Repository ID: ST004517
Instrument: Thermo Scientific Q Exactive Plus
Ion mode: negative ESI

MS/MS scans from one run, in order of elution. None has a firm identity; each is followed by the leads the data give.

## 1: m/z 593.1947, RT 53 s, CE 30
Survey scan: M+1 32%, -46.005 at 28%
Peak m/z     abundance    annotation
59.0140      11           C2H3O2-
71.0139      10           C3H3O2-
72.9932      16           C2HO3-
73.0295      4            C3H5O2-
85.0296      7            C4H5O2-
87.0088      4            C3H3O3-
89.0245      11           C3H5O3-
101.0244     8            C4H5O3-
103.0036     7            C3H3O4-
113.0245     17           C5H5O3-
131.0352     6            C5H7O4-
133.0142     2
175.0250     8            C6H7O6-
193.0355     100          C6H9O7-
Interpretation: Composition C21H37O19-; not identified further. A better scan would help confirm this. (p = 0.97)

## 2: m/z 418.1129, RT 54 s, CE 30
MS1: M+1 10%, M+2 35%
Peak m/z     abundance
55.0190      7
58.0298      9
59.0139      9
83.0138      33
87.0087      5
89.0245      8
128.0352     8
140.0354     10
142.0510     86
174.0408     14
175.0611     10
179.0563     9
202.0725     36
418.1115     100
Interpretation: Candidate ion formulas, none certain: C14H25ClNO11- (score 0.50, explains 94%).

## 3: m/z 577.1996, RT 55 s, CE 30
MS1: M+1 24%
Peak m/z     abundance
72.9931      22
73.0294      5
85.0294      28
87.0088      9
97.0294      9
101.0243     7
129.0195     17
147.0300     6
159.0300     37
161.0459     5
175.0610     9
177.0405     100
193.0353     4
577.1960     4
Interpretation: Candidate ion formulas, none certain: C22H33N4O14- (score 0.12, explains 94%); C34H29N2O7- (score 0.10, explains 97%).

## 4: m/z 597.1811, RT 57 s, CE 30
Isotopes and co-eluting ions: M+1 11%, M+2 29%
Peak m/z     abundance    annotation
59.0140      17           C2H3O2-
71.0139      17           C3H3O2-
73.0297      22           C3H5O2-
83.0141      17           C4H3O2-
89.0245      22           C3H5O3-
101.0241     46           C4H5O3-
113.0249     14           C5H5O3-
135.0456     17           C8H7O2-
143.0350     24           C6H7O4-
159.0668     23           C7H11O4-
161.0457     70           C6H9O5-
179.0566     27           C6H11O6-
441.1616     46           C17H29O13-
597.1810     100          C21H38ClO17- precursor
Interpretation: C21H38ClO17-; most likely C21H38O17 as [M+Cl]-. No structure assigned. Class: Organooxygen compounds. Another ion of the same compound would help confirm this. (p = 0.88)

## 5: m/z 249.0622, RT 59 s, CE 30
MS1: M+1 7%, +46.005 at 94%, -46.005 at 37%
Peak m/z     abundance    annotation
79.9572      18
80.9652      13
87.0088      28           C3H3O3-
96.9599      13
111.0088     100          C5H3O3-
127.0401     18           C6H7O3-
135.0315     50
135.0452     88           C8H7O2-
154.0268     16           C7H6O4-•
155.0349     26           C7H7O4- loss of C2H6O4
169.0511     42           C8H9O4- loss of CH4O4
175.0618     30           C7H11O5- loss of C2H2O3
217.0362     21           C8H9O7- loss of CH4O
249.0623     24           C9H13O8- precursor
Interpretation: Ion formula probably C9H13O8-. (p = 0.79)

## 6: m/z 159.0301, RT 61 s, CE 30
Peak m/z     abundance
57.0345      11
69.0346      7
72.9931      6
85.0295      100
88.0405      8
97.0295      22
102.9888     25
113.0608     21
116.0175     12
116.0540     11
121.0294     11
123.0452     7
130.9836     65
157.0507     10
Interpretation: Composition C6H7O5-; not identified further. The spectrum may be mixed.

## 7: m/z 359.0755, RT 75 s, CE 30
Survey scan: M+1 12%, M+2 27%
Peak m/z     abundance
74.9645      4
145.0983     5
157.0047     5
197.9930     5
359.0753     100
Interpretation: Composition C12H20ClO10-; not identified further. Another ion of the same compound would help confirm this.

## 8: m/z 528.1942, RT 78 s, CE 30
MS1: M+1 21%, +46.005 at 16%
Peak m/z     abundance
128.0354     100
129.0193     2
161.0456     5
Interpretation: Unassigned.

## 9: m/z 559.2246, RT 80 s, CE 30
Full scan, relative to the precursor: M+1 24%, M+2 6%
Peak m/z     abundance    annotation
71.0139      20           C3H3O2-
73.0295      13           C3H5O2-
83.0139      6            C4H3O2-
89.0244      6            C3H5O3-
97.0296      7            C5H5O2-
101.0244     24           C4H5O3-
113.0608     5            C6H9O2-
143.0349     6            C6H7O4-
159.0663     100          C7H11O4-
161.0455     48           C6H9O5-
237.0983     12           C9H17O7-
279.1086     10           C11H19O8-
321.1192     6            C13H21O9-
399.1519     6            C15H27O12-
Interpretation: Ion formula probably C22H39O16-. (p = 0.59).
Structure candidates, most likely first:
0.10 COCC1OC(OC2OCC(O)C(O)C2OC)C(OC)C(O)C1OC1OC(C)C(OC)C(O)C1O as [M+HCOO]-
0.04 CCC(C)(CC1OC(OCC2OC(O)C(O)C(O)C2O)C(O)C(O)C1O)OC1OC(CO)C(O)C(O)C1O as [M-H]-
0.04 CCC(C)(OC1OC(CO)C(O)C(O)C1O)C1C(CO)OC(OC2C(CO)OC(O)C(O)C2O)C(O)C1O as [M-H]-
0.82 none of these

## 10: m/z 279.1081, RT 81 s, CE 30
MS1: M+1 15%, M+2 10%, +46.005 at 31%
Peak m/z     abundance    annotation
59.0139      62           C2H3O2-
71.0139      58           C3H3O2-
73.0294      35           C3H5O2-
83.0139      45           C4H3O2-
85.0295      42           C4H5O2-
87.0088      24           C3H3O3-
101.0244     93           C4H5O3-
113.0244     73           C5H5O3-
117.0558     29           C5H9O3-
131.0351     22           C5H7O4-
148.0435     27
159.0666     23           C7H11O4-
160.0267     28
279.1088     100          C11H19O8- precursor
Interpretation: Ion formula probably C11H19O8-. (p = 0.57)

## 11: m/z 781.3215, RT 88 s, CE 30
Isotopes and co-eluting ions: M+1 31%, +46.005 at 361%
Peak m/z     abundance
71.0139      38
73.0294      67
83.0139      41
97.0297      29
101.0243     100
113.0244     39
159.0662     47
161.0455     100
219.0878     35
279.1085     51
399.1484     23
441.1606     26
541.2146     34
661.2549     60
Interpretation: No annotation.

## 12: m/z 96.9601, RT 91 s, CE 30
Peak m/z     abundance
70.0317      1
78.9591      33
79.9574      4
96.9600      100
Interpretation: Likely inorganic or metal-containing ion. (p = 0.65)

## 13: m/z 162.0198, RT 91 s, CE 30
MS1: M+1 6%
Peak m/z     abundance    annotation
53.9466      6
58.9773      5
64.0955      5
68.0943      30
91.0191      12
100.0487     9
106.0296     23           C6H4NO- loss of C2O2
134.0248     100          C7H4NO2- loss of CO
139.8878     5
162.0198     87           C8H4NO3- precursor
Interpretation: C8H4NO3-; most likely C8H5NO3 as [M-H]-. No structure assigned. (p = 0.89).
Structure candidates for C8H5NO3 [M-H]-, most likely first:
0.05 N#Cc1cc(O)c(C=O)cc1O (in silico)
0.04 5-hydroxy-1,3-benzoxazole-4-carbaldehyde, O=Cc1c(O)ccc2ocnc12
0.04 7-hydroxy-1,3-benzoxazole-2-carbaldehyde, O=Cc1nc2cccc(O)c2o1
0.87 none of these

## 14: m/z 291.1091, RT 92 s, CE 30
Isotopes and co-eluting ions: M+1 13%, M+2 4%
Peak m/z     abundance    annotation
59.0139      20           C2H3O2-
61.9884      25
71.0139      14           C3H3O2-
89.0244      59           C3H5O3-
101.0242     6            C4H5O3-
119.9342     2
130.0872     34
131.0347     6            C5H7O4-
141.0558     75           C7H9O3-
149.0456     9            C5H9O5-
159.0656     5            C7H11O4-
202.1082     3
291.1086     100          C12H19O8- precursor
Interpretation: Ion formula probably C12H19O8-. Class: Organooxygen compounds. (p = 0.88)

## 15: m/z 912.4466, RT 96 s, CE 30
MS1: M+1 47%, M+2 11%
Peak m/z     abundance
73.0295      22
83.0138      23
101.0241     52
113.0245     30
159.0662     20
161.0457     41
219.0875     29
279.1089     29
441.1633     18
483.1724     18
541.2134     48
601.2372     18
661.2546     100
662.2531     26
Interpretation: Not annotated.

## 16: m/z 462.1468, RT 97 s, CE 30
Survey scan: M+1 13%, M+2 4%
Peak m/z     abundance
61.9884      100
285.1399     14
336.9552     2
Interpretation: Candidate ion formulas, none certain: C28H20N3O4- (score 0.75, explains 72%).

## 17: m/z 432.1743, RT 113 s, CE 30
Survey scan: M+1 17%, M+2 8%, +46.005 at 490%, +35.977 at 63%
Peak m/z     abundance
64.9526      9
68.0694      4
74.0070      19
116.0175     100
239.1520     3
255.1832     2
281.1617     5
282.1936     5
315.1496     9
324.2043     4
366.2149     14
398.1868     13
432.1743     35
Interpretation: Neutral losses: H2S to 398.1868.

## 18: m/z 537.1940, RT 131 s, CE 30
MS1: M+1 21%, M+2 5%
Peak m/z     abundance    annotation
59.0139      35           C2H3O2-
71.0139      4
83.0138      4
89.0243      42           C3H5O3-
100.0403     20           C4H6NO2-
101.0242     35           C4H5O3-
119.0349     100          C4H7O4-
142.0502     5            C6H8NO3-
220.0826     53           C8H14NO6-
226.0729     7            C10H12NO5-
345.1310     9            C14H21N2O8-
395.2267     4
435.0028     3
505.9523     3
Interpretation: [M-H]- of C21H34N2O14; a weak lead is (NAG)(DAM)-None, CC(=O)NC1C(OC2C(COC(C)=O)OC(O)C(NC(C)=O)C2OC(C)C(=O)O)OC(CO)C(O)C1O or something close to it. (p = 0.64).
Structure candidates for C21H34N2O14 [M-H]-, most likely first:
0.12 (NAG)(DAM)-None, CC(=O)NC1C(OC2C(COC(C)=O)OC(O)C(NC(C)=O)C2OC(C)C(=O)O)OC(CO)C(O)C1O
0.88 none of these

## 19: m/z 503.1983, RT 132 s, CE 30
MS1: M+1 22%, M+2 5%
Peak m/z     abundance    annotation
71.0138      21           C3H3O2-
73.0294      42           C3H5O2-
83.0138      50           C4H3O2-
97.0293      25           C5H5O2-
101.0243     73           C4H5O3-
113.0242     12           C5H5O3-
141.0557     22           C7H9O3-
159.0662     80           C7H11O4-
161.0455     100          C6H9O5-
171.0660     11           C8H11O4-
219.0880     11           C9H15O6-
277.1296     13           C12H21O7-
337.1508     42           C14H25O9-
379.1600     25           C16H27O10-
Interpretation: C19H35O15-; most likely C18H34O13 as [M+HCOO]-. No structure assigned. (p = 0.86)

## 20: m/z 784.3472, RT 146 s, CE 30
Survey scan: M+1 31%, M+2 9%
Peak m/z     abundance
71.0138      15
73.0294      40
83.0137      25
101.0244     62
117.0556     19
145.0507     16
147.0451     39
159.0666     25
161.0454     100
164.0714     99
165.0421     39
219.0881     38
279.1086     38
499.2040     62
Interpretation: Not annotated.

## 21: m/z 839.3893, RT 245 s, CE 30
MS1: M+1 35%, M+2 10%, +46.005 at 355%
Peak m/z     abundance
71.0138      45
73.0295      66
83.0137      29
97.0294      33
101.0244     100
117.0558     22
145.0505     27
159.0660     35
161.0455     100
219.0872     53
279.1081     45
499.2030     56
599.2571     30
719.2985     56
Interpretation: Unassigned.

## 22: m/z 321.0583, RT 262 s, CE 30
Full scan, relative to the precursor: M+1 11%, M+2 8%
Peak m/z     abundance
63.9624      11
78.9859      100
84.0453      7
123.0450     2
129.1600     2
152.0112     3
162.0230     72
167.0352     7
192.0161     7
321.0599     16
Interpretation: Candidate ion formulas, none certain: C11H17N2O5S2- (score 0.44, explains 96%).

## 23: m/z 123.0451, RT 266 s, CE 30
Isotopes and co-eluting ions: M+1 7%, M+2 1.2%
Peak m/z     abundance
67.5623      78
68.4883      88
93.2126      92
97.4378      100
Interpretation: Composition C7H7O2-; not identified further. A better scan would help confirm this. Much of the strong signal is not assigned to this ion.

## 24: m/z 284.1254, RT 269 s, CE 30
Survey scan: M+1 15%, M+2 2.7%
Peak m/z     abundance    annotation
68.8823      19
82.0298      9            C4H4NO-
88.0401      12           C3H6NO2-
98.0246      12           C4H4NO2-
110.0245     15           C5H4NO2-
114.0559     14           C5H8NO2-
115.0875     11           C5H11N2O-
129.1032     41           C6H13N2O-
154.0145     100          C6H4NO4-
168.0298     49           C7H6NO4-
169.0986     11           C8H13N2O2-
179.0823     24           C9H11N2O2-
197.0930     9            C9H13N2O3- loss of C3H5NO2
284.1257     70           C12H18N3O5- precursor
Interpretation: Ion formula probably C12H18N3O5-. Class: Carboxylic acids and derivatives. A better scan would help confirm this. (p = 0.82)

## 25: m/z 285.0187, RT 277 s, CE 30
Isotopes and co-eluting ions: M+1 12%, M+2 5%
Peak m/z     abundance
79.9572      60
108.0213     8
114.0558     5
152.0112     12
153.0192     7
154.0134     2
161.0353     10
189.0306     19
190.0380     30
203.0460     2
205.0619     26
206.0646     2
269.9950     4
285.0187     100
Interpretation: Neutral losses: SO3 to 205.0619. Candidate ion formulas, none certain: C10H9N2O6S- (score 0.86, explains 84%). If right, neutral C10H10N2O6S, [M-H]-. Under C10H9N2O6S-: main product ions: 205.0619 C10H9N2O3-, 203.0460 C10H7N2O3-, 189.0306 C9H5N2O3-, 161.0353 C8H5N2O2-, 153.0192 C7H5O4-.

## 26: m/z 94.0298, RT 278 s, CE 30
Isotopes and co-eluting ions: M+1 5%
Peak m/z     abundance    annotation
66.0348      75           C4H4N- loss of CO
68.3610      8
94.0297      100          C5H4NO- precursor
Interpretation: Composition C5H4NO-; not identified further. May be an in-source fragment. (p = 0.96)

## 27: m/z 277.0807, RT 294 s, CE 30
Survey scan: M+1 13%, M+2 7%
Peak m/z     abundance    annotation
60.9931      2
66.0349      100          C4H4N-
94.0297      13           C5H4NO-
98.0610      4
165.1030     17           C9H13N2O-
209.0928     50           C10H13N2O3- loss of CHNaO2
210.0965     4
277.0795     5            C11H14N2NaO5- precursor
Interpretation: C11H14N2NaO5-; most likely C10H14N2O3 as [M-H+HCOONa]-. No structure assigned. Another ion of the same compound would help confirm this. (p = 0.86)

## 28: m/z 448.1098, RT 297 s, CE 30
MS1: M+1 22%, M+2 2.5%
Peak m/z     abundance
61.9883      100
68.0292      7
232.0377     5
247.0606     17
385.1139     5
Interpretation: Candidate ion formulas, none certain: C17H22NO13- (score 0.83, explains 72%).

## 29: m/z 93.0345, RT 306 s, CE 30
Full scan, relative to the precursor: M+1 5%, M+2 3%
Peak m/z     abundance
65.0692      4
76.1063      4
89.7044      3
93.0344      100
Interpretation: Ion formula probably C6H5O-. May be an in-source fragment.
